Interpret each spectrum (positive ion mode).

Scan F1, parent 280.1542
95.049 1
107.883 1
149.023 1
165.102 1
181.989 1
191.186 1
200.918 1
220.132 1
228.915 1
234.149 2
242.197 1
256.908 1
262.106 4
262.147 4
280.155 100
By mass alone: 95.049 C6H7O+. No confident formula. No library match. RT = 1.2 min

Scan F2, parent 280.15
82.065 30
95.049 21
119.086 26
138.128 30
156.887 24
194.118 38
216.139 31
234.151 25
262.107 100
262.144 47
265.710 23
By mass alone: 138.128 C9H16N+, 119.086 C9H11+, 82.065 C5H8N+. No confident formula. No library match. RT = 1.4 min

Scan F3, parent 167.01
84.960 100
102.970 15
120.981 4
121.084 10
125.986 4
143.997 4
Reads as calcium adduct ion (CaC3H8N2O2Na+). RT = 1.6 min

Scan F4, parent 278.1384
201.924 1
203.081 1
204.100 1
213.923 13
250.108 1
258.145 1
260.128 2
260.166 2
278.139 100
No confident formula. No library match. RT = 1.5 min

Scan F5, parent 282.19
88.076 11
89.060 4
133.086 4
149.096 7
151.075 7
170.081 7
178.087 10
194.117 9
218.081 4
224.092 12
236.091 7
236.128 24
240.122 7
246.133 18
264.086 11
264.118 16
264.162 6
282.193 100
By mass alone: 149.096 C10H13O+, 133.086 C6H13O3+, 89.060 C4H9O2+, 88.076 C4H10NO+. No confident formula. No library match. RT = 2.0 min

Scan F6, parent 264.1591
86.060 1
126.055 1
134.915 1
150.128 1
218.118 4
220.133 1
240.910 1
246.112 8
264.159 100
By mass alone: 150.128 C10H16N+, 86.060 C4H8NO+. No confident formula. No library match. RT = 1.6 min

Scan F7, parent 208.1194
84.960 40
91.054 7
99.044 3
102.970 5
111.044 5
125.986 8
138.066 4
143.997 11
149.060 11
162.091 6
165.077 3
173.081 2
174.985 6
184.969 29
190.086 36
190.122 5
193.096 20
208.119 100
By mass alone: 138.066 C6H8N3O+. No confident formula. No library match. RT = 1.9 min

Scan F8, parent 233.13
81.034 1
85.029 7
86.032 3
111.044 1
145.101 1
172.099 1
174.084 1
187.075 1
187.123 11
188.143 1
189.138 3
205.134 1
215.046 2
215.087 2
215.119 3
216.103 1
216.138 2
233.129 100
By mass alone: 145.101 C11H13+, 111.044 C6H7O2+, 85.029 C4H5O2+, 81.034 C5H5O+. No confident formula. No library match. RT = 2.1 min

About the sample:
Source given for the study: environmental samples
Mass spectrometer: Q Exactive
Material: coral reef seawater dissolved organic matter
Extract: PPL solid phase extraction
Setting: coral reef
Project: Coral Reef DOM - HRAMP
Keywords: Coral reef, DOM, Dissolved Organic Matter, Environmental Metabolomics
